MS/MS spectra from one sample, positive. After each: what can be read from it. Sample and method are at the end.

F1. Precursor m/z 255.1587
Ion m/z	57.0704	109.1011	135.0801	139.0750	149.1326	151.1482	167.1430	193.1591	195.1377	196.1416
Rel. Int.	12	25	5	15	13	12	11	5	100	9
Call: C14H23O4+; most likely C14H22O4 as [M+H]+. No structure assigned. tR 286 s.
Peaks: 195.1377: C12H19O2+ loss of C2H4O2; 193.1591: C13H21O+ loss of CH2O3; 167.1430: C11H19O+ loss of C3H4O3; 151.1482: C11H19+; 149.1326: C11H17+; 139.0750: C8H11O2+; 135.0801: C9H11O+; 109.1011: C8H13+; 57.0704: C4H9+

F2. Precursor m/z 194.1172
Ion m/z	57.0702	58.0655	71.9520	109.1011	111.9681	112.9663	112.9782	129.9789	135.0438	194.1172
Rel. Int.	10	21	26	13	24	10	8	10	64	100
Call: C11H16NO2+; most likely C11H16NO2 as [M]+. No structure assigned. tR 287 s.
Peaks: 194.1172: C11H16NO2+ precursor; 135.0438: C8H7O2+ loss of C3H9N; 109.1011: C8H13+ loss of C3H3NO2; 58.0655: C3H8N+; 57.0702: C4H9+
Possible structures for C11H16NO2 [M]+ (probability): 53% (4-carboxyphenyl)methyl-trimethylazanium, C[N+](C)(C)Cc1ccc(C(=O)O)cc1; 47% something else

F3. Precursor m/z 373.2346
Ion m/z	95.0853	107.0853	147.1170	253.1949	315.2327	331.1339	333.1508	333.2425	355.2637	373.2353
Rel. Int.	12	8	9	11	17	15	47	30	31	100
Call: Ion formula probably C21H34NaO4+. A better scan would help confirm this. tR 288 s.

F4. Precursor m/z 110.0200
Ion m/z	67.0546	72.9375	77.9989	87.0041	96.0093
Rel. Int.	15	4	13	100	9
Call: Probably not a sample metabolite as such: magnesium adduct ion, MgC2H4N3O+. A better scan would help confirm this. tR 292 s.

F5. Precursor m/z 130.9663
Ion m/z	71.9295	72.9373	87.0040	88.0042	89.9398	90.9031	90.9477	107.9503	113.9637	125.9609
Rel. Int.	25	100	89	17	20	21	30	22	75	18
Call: Reads as inorganic or metal-containing ion. tR 296 s.

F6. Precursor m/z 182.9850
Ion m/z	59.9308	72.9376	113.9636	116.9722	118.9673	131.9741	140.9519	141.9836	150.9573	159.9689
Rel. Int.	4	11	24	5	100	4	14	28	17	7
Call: Reads as inorganic or metal-containing ion. tR 300 s.

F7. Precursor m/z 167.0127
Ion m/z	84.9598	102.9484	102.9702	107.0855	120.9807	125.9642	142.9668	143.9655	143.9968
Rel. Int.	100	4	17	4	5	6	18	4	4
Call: Reads as inorganic or metal-containing ion. tR 303 s.

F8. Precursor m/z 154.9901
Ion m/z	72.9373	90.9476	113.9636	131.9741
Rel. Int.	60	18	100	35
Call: Reads as inorganic or metal-containing ion. tR 304 s.

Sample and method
Source: Rattus
Acquired on: Q Exactive
Preparation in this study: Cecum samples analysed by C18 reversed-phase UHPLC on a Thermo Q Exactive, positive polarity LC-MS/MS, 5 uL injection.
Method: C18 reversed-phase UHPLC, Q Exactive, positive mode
Material: cecum
Project: SEED - Rat Cecum
Keywords: SEED, CMI, rat, cecum
